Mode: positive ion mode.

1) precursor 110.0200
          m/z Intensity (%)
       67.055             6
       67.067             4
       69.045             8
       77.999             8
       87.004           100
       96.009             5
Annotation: Unassigned. Observed at 221 s.

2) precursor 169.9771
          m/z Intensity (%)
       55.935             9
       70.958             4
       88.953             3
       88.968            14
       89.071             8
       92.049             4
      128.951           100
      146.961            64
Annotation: Likely inorganic or metal-containing ion. (p = 0.80). Observed at 230 s.

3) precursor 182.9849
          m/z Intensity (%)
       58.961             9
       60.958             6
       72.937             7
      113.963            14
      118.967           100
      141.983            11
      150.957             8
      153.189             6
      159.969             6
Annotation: Likely inorganic or metal-containing ion. (p = 0.80). Observed at 219 s.

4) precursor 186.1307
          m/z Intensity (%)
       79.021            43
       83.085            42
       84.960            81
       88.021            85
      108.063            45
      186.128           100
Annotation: Composition C10H20NS+; not identified further. This scan alone may not settle the call. Observed at 231 s.

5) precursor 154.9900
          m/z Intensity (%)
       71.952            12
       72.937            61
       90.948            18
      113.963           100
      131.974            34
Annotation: Likely inorganic or metal-containing ion. (p = 0.80). Observed at 238 s.

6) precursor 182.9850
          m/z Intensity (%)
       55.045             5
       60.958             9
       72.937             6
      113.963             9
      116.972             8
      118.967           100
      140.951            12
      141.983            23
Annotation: Likely inorganic or metal-containing ion. (p = 0.80). Observed at 240 s.

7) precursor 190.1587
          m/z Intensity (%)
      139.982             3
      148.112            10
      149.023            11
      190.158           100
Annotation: Composition C13H20N+; not identified further. This scan alone may not settle the call. Observed at 246 s.

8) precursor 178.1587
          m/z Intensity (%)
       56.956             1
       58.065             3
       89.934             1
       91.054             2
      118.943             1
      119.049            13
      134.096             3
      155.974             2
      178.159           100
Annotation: Ion formula probably C12H20N+. Observed at 245 s.

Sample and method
Mass spectrometer: Q Exactive
Method: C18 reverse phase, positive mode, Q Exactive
Run type: blank
Study: CMI - SEED - Cecum Metabolomics
Keywords: rat, cecum, SEED, CMI
Repository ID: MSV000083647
